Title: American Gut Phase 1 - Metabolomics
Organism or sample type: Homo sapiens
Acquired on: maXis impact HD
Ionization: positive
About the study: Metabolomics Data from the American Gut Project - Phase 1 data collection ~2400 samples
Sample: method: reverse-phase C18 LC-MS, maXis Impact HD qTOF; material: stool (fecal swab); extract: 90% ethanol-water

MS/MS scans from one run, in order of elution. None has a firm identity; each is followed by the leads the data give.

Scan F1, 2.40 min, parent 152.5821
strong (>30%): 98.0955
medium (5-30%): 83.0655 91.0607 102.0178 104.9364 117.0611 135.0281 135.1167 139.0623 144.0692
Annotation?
No formula scored well. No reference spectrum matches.

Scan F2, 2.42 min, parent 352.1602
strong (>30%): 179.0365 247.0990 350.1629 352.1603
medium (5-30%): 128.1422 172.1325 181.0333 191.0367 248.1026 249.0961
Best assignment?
Low-mass fragments fit 172.1325 C9H18NO2+, 128.1422 C8H18N+. No formula scored well. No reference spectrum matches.

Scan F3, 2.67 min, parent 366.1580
strong (>30%): 126.1269 [C8H16N+] 247.0982 [C14H16ClN2+ (C4H9NO3 lost)]
medium (5-30%): 179.0350 [C9H8ClN2+ (C9H17NO3 lost)] 181.0330 245.0833 [C14H14ClN2+ (C4H11NO3 lost)] 248.1044 249.0963 307.1462 309.1436 366.1555 [C18H25ClN3O3+ (precursor)]
Identity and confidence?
Tentative composition C18H25ClN3O3+.
Possible structures for C18H24ClN3O3 [M+H]+ (probability): CC[N+]([O-])(CCCC(C)Nc1ccnc2cc(Cl)ccc12)CC(=O)O (in silico) (0.11) | CC(CCCN(CCO)CC(=O)O)Nc1ccnc2cc(Cl)ccc12 (in silico) (0.03) | something else (0.86)

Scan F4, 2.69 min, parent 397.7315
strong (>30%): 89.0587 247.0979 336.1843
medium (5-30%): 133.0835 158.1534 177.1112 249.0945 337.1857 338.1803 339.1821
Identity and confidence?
Low-mass fragments fit 158.1534 C9H20NO+, 89.0587 C4H9O2+. Commonly read as 89.0587 (polyethylene glycol unit), though other structures fit. No formula scored well. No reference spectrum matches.

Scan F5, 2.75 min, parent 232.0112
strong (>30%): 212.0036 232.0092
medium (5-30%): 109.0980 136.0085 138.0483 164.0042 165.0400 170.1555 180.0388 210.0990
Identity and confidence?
Neutral losses: HF to 212.0036. No formula scored well. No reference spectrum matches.

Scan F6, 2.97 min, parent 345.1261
strong (>30%): 178.0313 [C9H8NOS+ (C9H13NO2 lost)] 345.1263 [C18H21N2O3S+ (precursor)]
medium (5-30%): 150.0365 [C8H8NS+ (C10H13NO3 lost)] 179.0346 209.0729 [C10H13N2OS+ (C8H8O2 lost)] 314.0828 [C17H16NO3S+ (CH5N lost)]
weak (<5%): 151.0390 180.0286 220.0959 [C12H14NO3+ (C6H7NS lost)] 315.0856
Which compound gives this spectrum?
[M+H]+ of C18H20N2O3S, probably CNCCN1C(=O)C(O)C(c2ccc(O)cc2)Sc2ccccc21.
Possible structures for C18H20N2O3S [M+H]+ (probability): CNCCN1C(=O)C(O)C(c2ccc(O)cc2)Sc2ccccc21 (0.78) | something else (0.22)

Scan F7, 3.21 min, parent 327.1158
strong (>30%): 191.0630 [C10H11N2S+ (C8H8O2 lost)] 327.1133 [C18H19N2O2S+ (precursor)]
medium (5-30%): 95.0853 [C7H11+] 149.0287 192.0667 193.0813
weak (<5%): 202.1092 291.1710 293.2166 324.7072
Best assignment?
Tentative composition C18H19N2O2S+.

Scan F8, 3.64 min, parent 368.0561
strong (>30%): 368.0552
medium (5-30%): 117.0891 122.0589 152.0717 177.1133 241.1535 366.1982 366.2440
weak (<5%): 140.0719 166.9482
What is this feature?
Ion formula C17H15NNaO5S+; adduct and structure open. Another ion of the same compound would help confirm this.

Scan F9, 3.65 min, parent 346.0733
strong (>30%): 136.0212 [C7H6NS+] 164.0159 [C8H6NOS+ (C9H10O4 lost)] 194.0254 [C9H8NO2S+ (C8H8O3 lost)] 210.0199 [C9H8NO3S+ (C8H8O2 lost)]
medium (5-30%): 138.0387 [C3H8NO5+] 184.0408 [C8H10NO2S+ (C9H6O3 lost)] 192.0107 [C9H6NO2S+ (C8H10O3 lost)] 211.0236 282.0573 [C16H12NO2S+ (CH2O2 + H2O lost)] 328.0609 [C17H14NO4S+ (H2O lost)]
Which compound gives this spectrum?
Tentatively O=C(O)CN1C(=O)C(O)C(c2ccc(O)cc2)Sc2ccccc21 (C17H15NO5S, [M+H]+). Likely class: Benzothiazepines.
Possible structures for C17H15NO5S [M+H]+ (probability): O=C(O)CN1C(=O)C(O)C(c2ccc(O)cc2)Sc2ccccc21 (0.66) | something else (0.34)

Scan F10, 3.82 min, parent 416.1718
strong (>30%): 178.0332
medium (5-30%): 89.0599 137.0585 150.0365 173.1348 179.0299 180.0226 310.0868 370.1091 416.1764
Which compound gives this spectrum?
No formula scored well. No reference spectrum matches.

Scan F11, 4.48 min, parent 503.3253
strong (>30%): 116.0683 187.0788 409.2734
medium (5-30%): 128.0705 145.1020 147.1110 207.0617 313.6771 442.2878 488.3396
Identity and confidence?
No formula scored well. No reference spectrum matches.

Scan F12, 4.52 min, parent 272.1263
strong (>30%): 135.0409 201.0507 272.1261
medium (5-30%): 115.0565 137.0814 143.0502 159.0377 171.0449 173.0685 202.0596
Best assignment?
Low-mass fragments fit 137.0814 C6H9N4+. No formula scored well. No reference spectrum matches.

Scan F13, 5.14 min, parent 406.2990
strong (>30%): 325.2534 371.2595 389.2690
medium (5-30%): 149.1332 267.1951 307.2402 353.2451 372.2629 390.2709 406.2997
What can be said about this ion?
Neutral losses: H2O + NH3 to 371.2595. Candidate ion formulas, none certain: C21H44NO4S+ 0.38. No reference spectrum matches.

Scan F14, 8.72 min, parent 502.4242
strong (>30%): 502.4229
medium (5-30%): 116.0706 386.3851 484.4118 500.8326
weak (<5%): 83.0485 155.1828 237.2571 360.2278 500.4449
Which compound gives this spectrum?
Tentative composition C32H56NO3+.

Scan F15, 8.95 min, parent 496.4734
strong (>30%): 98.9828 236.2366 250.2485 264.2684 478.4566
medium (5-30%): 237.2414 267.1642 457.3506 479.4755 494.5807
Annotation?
Tentative composition C31H62NO3+.
